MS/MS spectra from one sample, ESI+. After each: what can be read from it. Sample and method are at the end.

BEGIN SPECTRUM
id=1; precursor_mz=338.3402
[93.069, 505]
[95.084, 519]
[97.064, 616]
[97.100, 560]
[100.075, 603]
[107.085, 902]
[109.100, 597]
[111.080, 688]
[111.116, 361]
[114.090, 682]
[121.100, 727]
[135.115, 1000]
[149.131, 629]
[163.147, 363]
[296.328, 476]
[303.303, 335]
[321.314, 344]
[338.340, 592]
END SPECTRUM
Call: Best ion formula, uncertain: C22H44NO+. A better scan would help confirm this. (p = 0.88). tR 546 s.
Annotated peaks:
- 93.069: C7H9+
- 95.084: C7H11+
- 97.064: C6H9O+
- 97.100: C7H13+
- 100.075: C5H10NO+
- 107.085: C8H11+
- 109.100: C8H13+
- 111.080: C7H11O+
- 111.116: C8H15+
- 114.090: C6H12NO+
- 121.100: C9H13+
- 135.115: C10H15+
- 149.131: C11H17+ (C11H27NO lost)
- 163.147: C12H19+ (C10H25NO lost)
- 296.328: C20H42N+ (C2H2O lost)
- 303.303: C22H39+ (H2O + NH3 lost)
- 321.314: C22H41O+ (NH3 lost)
- 338.340: C22H44NO+ precursor

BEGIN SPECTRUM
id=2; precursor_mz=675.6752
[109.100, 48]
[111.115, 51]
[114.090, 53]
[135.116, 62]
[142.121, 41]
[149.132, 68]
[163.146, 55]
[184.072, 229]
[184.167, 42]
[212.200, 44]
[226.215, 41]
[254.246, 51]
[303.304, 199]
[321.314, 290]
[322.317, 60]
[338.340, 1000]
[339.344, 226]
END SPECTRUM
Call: Best ion formula, uncertain: C44H87N2O2+. (p = 0.85). tR 546 s.
Annotated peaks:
- 109.100: C8H13+
- 111.115: C8H15+
- 114.090: C6H12NO+
- 135.116: C10H15+
- 142.121: C8H16NO+
- 149.132: C11H17+
- 163.146: C12H19+
- 212.200: C13H26NO+
- 226.215: C14H28NO+
- 254.246: C16H32NO+
- 303.304: C22H39+
- 321.314: C22H41O+
- 338.340: C22H44NO+

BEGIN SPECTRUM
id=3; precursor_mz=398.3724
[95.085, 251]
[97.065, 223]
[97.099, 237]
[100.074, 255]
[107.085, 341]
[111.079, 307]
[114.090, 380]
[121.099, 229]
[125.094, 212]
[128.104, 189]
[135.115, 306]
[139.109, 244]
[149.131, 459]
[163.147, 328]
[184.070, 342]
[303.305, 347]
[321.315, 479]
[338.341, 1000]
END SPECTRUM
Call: Small ions: 163.147 C12H19+, 149.131 C11H17+, 135.115 C10H15+, 107.085 C8H11+, 95.085 C7H11+. tR 546 s.

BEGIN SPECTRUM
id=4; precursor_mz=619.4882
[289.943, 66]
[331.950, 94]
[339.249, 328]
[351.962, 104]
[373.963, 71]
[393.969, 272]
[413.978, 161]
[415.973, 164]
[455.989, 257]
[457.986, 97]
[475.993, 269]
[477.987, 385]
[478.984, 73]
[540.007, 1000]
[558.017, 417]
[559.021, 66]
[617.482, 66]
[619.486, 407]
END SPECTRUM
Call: Best ion formula, uncertain: C36H68NaO6+. Another ion of the same compound would help confirm this. Some main peaks are unassigned, so the spectrum may be mixed. tR 553 s.

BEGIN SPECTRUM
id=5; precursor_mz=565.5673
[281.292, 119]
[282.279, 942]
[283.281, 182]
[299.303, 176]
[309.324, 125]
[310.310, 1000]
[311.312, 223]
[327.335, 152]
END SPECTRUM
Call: Composition C36H73N2O2+; not identified further. (p = 1.00). tR 559 s.
Annotated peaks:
- 281.292: C18H37N2+
- 282.279: C18H36NO+
- 299.303: C18H39N2O+
- 309.324: C20H41N2+
- 327.335: C20H43N2O+

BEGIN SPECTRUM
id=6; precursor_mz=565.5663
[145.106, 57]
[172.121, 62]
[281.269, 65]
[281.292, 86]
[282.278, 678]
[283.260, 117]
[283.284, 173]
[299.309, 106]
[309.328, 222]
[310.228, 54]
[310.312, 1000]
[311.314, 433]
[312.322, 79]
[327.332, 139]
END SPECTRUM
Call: Composition C36H73N2O2+; not identified further. tR 597 s.

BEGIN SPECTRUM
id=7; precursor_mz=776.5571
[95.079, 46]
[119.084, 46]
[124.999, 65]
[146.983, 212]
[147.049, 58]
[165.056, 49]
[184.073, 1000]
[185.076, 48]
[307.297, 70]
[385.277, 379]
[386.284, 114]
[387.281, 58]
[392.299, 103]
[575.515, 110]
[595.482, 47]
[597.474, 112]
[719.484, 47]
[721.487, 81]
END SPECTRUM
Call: Composition C45H79NO7P+; not identified further. A better scan would help confirm this. tR 599 s.

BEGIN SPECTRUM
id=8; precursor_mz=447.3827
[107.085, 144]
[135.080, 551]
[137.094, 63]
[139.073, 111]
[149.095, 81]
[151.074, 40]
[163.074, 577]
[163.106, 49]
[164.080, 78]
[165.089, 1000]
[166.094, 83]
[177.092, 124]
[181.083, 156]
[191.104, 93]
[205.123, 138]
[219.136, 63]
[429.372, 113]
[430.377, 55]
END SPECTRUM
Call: Likely formula C29H50O3 ([M+H]+, ion C29H51O3+). (p = 0.84). tR 608 s.
Annotated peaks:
- 107.085: C8H11+
- 135.080: C9H11O+
- 149.095: C10H13O+
- 151.074: C9H11O2+
- 163.074: C10H11O2+
- 165.089: C10H13O2+
- 219.136: C14H19O2+
- 429.372: C29H49O2+ (H2O lost)
Possible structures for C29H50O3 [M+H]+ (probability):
- 0.50 Tocopherylquinone, CC1=C(C)C(=O)C(CCC(C)(O)CCCC(C)CCCC(C)CCCC(C)C)=C(C)C1=O
- 0.06 CC1=C(C)C(=O)C2(CCC(C)CCCC(C)CCCC(C)CCCC(C)C)OC2(C)C1=O
- 0.06 CC1=C(C)C2=C(CCC(C)(CCCC(C)CCCC(C)CCCC(C)C)O2)C(C)(O)C1=O
- 0.05 Cc1c(O)c(C)c2c(c1CO)OC(C)(CCCC(C)CCCC(C)CCCC(C)C)CC2
- 0.04 CC1=C(C)C(C)(O)C(=O)C2=C1OC(C)(CCCC(C)CCCC(C)CCCC(C)C)CC2
- 0.29 not listed

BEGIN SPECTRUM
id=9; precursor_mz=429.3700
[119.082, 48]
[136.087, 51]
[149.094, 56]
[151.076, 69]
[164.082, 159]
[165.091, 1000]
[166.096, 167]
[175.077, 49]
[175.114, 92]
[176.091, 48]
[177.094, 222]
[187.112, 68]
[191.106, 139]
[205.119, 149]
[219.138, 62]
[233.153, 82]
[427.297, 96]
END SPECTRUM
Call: Composition C29H49O2+; not identified further. A better scan would help confirm this. (p = 0.94). tR 620 s.
Annotated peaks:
- 149.094: C10H13O+
- 164.082: C10H12O2+•
- 165.091: C10H13O2+
- 191.106: C12H15O2+
- 233.153: C15H21O2+ (C14H28 lost)

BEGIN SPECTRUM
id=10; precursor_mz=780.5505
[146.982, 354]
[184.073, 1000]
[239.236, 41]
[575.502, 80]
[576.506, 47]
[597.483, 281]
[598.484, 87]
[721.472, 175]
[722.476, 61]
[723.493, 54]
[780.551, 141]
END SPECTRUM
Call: Best ion formula, uncertain: C42H80NNaO8P+. Likely class: Glycerophospholipids. (p = 0.62). tR 625 s.
Annotated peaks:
- 239.236: C16H31O+
- 721.472: C39H71NaO8P+ (C3H9N lost)
- 780.551: C42H80NNaO8P+ precursor

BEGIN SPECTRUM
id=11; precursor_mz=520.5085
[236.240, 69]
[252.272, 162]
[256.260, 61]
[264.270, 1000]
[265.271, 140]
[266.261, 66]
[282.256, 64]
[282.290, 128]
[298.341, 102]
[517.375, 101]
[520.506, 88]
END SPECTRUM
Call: Composition C34H66NO2+; not identified further. Another ion of the same compound would help confirm this. tR 629 s.

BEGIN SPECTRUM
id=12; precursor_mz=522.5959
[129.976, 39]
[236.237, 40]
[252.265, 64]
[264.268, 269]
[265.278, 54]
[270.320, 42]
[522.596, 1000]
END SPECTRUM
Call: Composition C36H76N+; not identified further. A better scan would help confirm this. tR 630 s.

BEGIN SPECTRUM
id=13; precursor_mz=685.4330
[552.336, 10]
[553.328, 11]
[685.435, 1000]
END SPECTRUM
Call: Best ion formula, uncertain: C42H63NaO4P+. Another ion of the same compound would help confirm this. tR 638 s.

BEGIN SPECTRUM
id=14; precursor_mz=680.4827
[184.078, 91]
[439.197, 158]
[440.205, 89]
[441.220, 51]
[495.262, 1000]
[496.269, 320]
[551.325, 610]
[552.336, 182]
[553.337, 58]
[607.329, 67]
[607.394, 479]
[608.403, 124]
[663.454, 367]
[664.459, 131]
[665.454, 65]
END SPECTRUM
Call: [M+NH4]+ of C42H63O4P, probably Tris(2,4-di-tert-butylphenyl)phosphate, CC(C)(C)c1ccc(OP(=O)(Oc2ccc(C(C)(C)C)cc2C(C)(C)C)Oc2ccc(C(C)(C)C)cc2C(C)(C)C)c(C(C)(C)C)c1. (p = 0.79). tR 640 s.
Annotated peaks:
- 495.262: C30H40O4P+ (C12H27N lost)
- 551.325: C34H48O4P+ (C8H19N lost)
- 552.336: C34H49O4P+•
Possible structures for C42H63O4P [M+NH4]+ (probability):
- 0.79 Tris(2,4-di-tert-butylphenyl)phosphate, CC(C)(C)c1ccc(OP(=O)(Oc2ccc(C(C)(C)C)cc2C(C)(C)C)Oc2ccc(C(C)(C)C)cc2C(C)(C)C)c(C(C)(C)C)c1
- 0.21 not listed

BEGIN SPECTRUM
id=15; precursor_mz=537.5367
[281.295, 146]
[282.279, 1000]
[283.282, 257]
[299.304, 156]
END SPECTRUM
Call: Tentatively N-[2-(hexadecanoylamino)ethyl]hexadecanamide, CCCCCCCCCCCCCCCC(=O)NCCNC(=O)CCCCCCCCCCCCCCC or a related isomer (C34H68N2O2, [M+H]+). (p = 0.68). tR 677 s.
Annotated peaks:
- 281.295: C18H37N2+
- 282.279: C18H36NO+
- 299.304: C18H39N2O+
Possible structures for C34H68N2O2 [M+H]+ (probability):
- 0.68 N-[2-(hexadecanoylamino)ethyl]hexadecanamide, CCCCCCCCCCCCCCCC(=O)NCCNC(=O)CCCCCCCCCCCCCCC
- 0.32 not listed

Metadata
Species: Homo sapiens
MS platform: maXis
Sample: material: plasma
Dataset: S aureus infection biomarkers
